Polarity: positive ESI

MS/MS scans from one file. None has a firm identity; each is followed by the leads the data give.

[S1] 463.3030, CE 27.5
• 67.0551/2
• 69.0789/9
• 69.0832/4
• 81.0704/3
• 93.0707/3
• 95.0860/3
• 445.2920/83 "C25H42NaO5+ (loss of H2O)"
• 446.2969/7
• 463.3030/100 "C25H44NaO6+ precursor"
Interpretation: C25H44NaO6+; most likely C25H44O6 as [M+Na]+. No structure assigned. Estimated probability 0.82.

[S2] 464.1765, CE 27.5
• 81.0340/6 "C5H5O+"
• 81.0455/15
• 85.0289/9 "C4H5O2+"
• 105.0702/8 "C8H9+"
• 106.0293/11 "C6H4NO+"
• 122.0714/46
• 124.0393/14 "C6H6NO2+"
• 131.0856/6 "C10H11+"
• 135.0439/15 "C8H7O2+"
• 137.0597/6 "C8H9O2+"
• 140.0815/12
• 145.0283/9 "C9H5O2+"
• 145.1013/8 "C11H13+"
• 147.0440/6 "C9H7O2+"
• 163.0388/100 "C9H7O3+"
• 231.1375/7 "C15H19O2+"
• 268.0814/6 "C12H14NO6+"
• 303.0491/8
Interpretation: Best ion formula, uncertain: C19H30NO12+. Estimated probability 0.81.
Possible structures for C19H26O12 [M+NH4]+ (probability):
- O=C(C=Cc1ccc(O)c(O)c1)OCC1OC(OCC(O)C(O)CO)C(O)C(O)C1O 10%
- something else 90%

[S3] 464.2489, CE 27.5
• 81.0705/49 "C6H9+"
• 91.0542/39 "C7H7+"
• 93.0705/41 "C7H9+"
• 105.0702/80 "C8H9+"
• 107.0858/34 "C8H11+"
• 117.0698/40 "C9H9+"
• 129.0699/49 "C10H9+"
• 131.0854/71 "C10H11+"
• 133.1011/43 "C10H13+"
• 143.0854/67 "C11H11+"
• 145.1011/100 "C11H13+"
• 157.1008/33 "C12H13+"
• 173.0959/57 "C12H13O+"
• 185.1327/35 "C14H17+"
• 213.1269/49 "C15H17O+"
• 231.1376/87 "C15H19O2+"
• 249.1489/43 "C15H21O3+"
• 361.0250/39
Interpretation: Best ion formula, uncertain: C21H38NO10+. Estimated probability 0.82.

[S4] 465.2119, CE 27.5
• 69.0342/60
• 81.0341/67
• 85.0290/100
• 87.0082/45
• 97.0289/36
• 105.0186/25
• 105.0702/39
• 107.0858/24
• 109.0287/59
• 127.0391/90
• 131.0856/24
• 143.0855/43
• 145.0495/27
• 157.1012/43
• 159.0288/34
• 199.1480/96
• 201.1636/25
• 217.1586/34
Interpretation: Tentative formulas, best first: C24H33O9+ (score 0.85, explains 94%). Top candidate: [M+H]+ of C24H32O9. If C24H33O9+: main product ions: 217.1586 C15H21O+, 201.1636 C15H21+, 199.1480 C15H19+, 159.0288 C6H7O5+, 157.1012 C12H13+, 145.0495 C6H9O4+, 143.0855 C11H11+, 131.0856 C10H11+, 127.0391 C6H7O3+, 109.0287 C6H5O2+, 107.0858 C8H11+, 105.0702 C8H9+, 105.0186 C3H5O4+, 97.0289 C5H5O2+, 87.0082 C3H3O3+, 85.0290 C4H5O2+, 81.0341 C5H5O+, 69.0342 C4H5O+.

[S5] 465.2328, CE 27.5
• 57.0345/13 "C3H5O+"
• 61.0292/22 "C2H5O2+"
• 69.0343/31 "C4H5O+"
• 70.0855/17
• 70.0892/17
• 73.0292/28 "C3H5O2+"
• 85.0290/100 "C4H5O2+"
• 93.0703/15 "C7H9+"
• 97.0290/28 "C5H5O2+"
• 107.0863/26 "C8H11+"
• 115.0393/24 "C5H7O3+"
• 127.0393/36 "C6H7O3+"
• 133.0497/43 "C5H9O4+"
• 135.1169/44 "C10H15+"
• 145.0495/46 "C6H9O4+"
• 153.1271/34 "C10H17O+"
• 163.0598/23 "C6H11O5+"
• 297.1702/23 "C16H25O5+"
Interpretation: C21H37O11+; most likely C21H36O11 as [M+H]+. No structure assigned. Estimated probability 0.87.

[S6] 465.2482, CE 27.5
• 135.0804/2
• 137.0595/3
• 303.1950/100 "C19H27O3+"
• 304.1987/5
Interpretation: C25H37O8+; most likely C25H36O8 as [M+H]+. No structure assigned. Estimated probability 0.73.

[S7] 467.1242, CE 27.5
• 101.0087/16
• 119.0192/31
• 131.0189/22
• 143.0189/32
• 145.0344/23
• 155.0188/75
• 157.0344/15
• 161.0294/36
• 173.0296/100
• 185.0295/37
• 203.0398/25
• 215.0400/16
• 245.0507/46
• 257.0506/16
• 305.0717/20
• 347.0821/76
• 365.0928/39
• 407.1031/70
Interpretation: Neutral losses: C2H4O2 to 407.1031, C6H10O5 to 305.0717, C12H20O10 to 143.0189.

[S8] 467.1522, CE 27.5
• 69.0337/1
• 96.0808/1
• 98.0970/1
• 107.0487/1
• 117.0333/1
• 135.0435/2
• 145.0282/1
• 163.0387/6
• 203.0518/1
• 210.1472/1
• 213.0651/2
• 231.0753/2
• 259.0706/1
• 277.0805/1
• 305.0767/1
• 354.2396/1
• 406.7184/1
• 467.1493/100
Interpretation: Low-mass fragments fit 117.0333 C8H5O+, 98.0970 C6H12N+, 96.0808 C6H10N+, 69.0337 C4H5O+.

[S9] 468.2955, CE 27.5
• 81.0705/31 "C6H9+"
• 91.0547/21 "C7H7+"
• 93.0704/33 "C7H9+"
• 95.0860/26 "C7H11+"
• 105.0702/47 "C8H9+"
• 107.0859/27 "C8H11+"
• 119.0856/38 "C9H11+"
• 121.1011/18 "C9H13+"
• 131.0854/22 "C10H11+"
• 133.1012/27 "C10H13+"
• 147.1167/19 "C11H15+"
• 157.1009/18 "C12H13+"
• 159.1168/100 "C12H15+"
• 161.1327/26 "C12H17+"
• 177.1273/49 "C12H17O+"
• 189.1643/19 "C14H21+"
• 199.1479/22 "C15H19+"
• 217.1589/33 "C15H21O+"
Interpretation: C25H42NO7+; most likely C25H38O7 as [M+NH4]+. No structure assigned. Estimated probability 0.84.

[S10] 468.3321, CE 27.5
• 55.0551/7 "C4H7+"
• 81.0705/15 "C6H9+"
• 83.0498/10 "C5H7O+"
• 89.0602/8
• 91.0544/9 "C7H7+"
• 93.0704/8 "C7H9+"
• 95.0860/22 "C7H11+"
• 105.0702/41 "C8H9+"
• 107.0858/13 "C8H11+"
• 109.1015/18 "C8H13+"
• 119.0857/24 "C9H11+"
• 121.1013/8 "C9H13+"
• 123.1171/7 "C9H15+"
• 133.1011/21 "C10H13+"
• 147.1167/72 "C11H15+"
• 161.1328/16 "C12H17+"
• 163.1479/10 "C12H19+"
• 203.1793/100 "C15H23+"
Interpretation: Best ion formula, uncertain: C26H46NO6+. Class: Prenol lipids. Estimated probability 0.85.

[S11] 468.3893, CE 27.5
• 55.0550/4
• 57.0707/65 "C4H9+"
• 69.0706/5 "C5H9+"
• 71.0863/46 "C5H11+"
• 73.0654/4
• 83.0861/7 "C6H11+"
• 85.1017/32 "C6H13+"
• 89.0602/100
• 97.1017/6 "C7H13+"
• 99.1174/8 "C7H15+"
• 111.1171/6 "C8H15+"
• 113.1323/4
• 133.0859/57
• 177.1118/22
• 239.1493/4
• 257.2477/6 "C16H33O2+"
• 283.1747/26 "C12H27O7+"
• 451.3614/19
Interpretation: Tentatively Hexaethylene glycol monododecyl ether, CCCCCCCCCCCCOCCOCCOCCOCCOCCOCCO or a related isomer (C24H50O7, [M+NH4]+). Class: Organooxygen compounds. Estimated probability 0.57.
Possible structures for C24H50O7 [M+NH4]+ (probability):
- Hexaethylene glycol monododecyl ether, CCCCCCCCCCCCOCCOCCOCCOCCOCCOCCO 57%
- something else 43%

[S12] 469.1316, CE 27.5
• 63.0120/1
• 72.0089/1
• 85.0288/1 "C4H5O2+"
• 127.0367/1 "C4H8NaO3+"
• 137.0599/1 "C8H9O2+"
• 181.0493/1 "C9H9O4+"
• 188.0648/1
• 365.0845/3 "C15H18NaO9+"
• 425.1831/1
• 469.1306/100 "C19H26NaO12+ precursor"
Interpretation: [M+Na]+ of C19H26O12; probably COc1cc(C(=O)OCC2OC(OC(C)(C)C(=O)O)C(O)C(O)C2O)cc(OC)c1O or a near isomer. Class: Tannins. Estimated probability 0.77.
Possible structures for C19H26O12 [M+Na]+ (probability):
- COc1cc(C(=O)OCC2OC(OC(C)(C)C(=O)O)C(O)C(O)C2O)cc(OC)c1O 77%
- something else 23%

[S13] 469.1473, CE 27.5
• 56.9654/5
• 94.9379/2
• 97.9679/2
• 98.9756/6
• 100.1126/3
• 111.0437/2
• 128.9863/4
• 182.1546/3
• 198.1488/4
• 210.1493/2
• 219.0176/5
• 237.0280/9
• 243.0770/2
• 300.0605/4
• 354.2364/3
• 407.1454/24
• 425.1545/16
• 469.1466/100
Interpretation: Low-mass fragments fit 111.0437 C6H7O2+, 100.1126 C6H14N+.

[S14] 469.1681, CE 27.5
• 83.0112/1 "C2H4NaO2+"
• 95.0108/2 "C3H4NaO2+"
• 96.0188/1
• 100.1126/1
• 112.0135/2
• 113.0214/4 "C3H6NaO3+"
• 167.0324/1 "C6H8NaO4+"
• 185.0417/5 "C6H10NaO5+"
• 201.0375/2 "C6H10NaO6+"
• 203.0534/1 "C6H12NaO6+"
• 217.0474/2 "C10H10NaO4+"
• 232.0706/18 "C11H13NaO4+•"
• 233.0758/1
• 259.0783/3 "C9H16NaO7+"
• 275.0892/1 "C13H16NaO5+"
• 438.1483/3
• 439.1587/2 "C19H28NaO10+ (loss of CH2O)"
• 469.1685/100 "C20H30NaO11+ precursor"
Interpretation: Tentatively COc1cc(C=CCO)cc(OC)c1OC(CO)COC1OC(CO)C(O)C(O)C1O or a related isomer (C20H30O11, [M+Na]+). Class: Organooxygen compounds. Estimated probability 0.64.
Possible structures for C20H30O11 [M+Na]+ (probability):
- COc1cc(C=CCO)cc(OC)c1OC(CO)COC1OC(CO)C(O)C(O)C1O 64%
- something else 36%

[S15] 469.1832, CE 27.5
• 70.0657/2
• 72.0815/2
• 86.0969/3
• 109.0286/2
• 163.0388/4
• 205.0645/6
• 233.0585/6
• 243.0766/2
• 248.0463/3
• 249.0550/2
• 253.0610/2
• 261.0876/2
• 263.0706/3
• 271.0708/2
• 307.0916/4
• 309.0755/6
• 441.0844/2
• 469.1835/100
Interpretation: Low-mass fragments fit 109.0286 C6H5O2+, 86.0969 C5H12N+, 70.0657 C4H8N+. Commonly read as 86.0969 (leucine or isoleucine immonium), 70.0657 (proline immonium), though other structures fit.
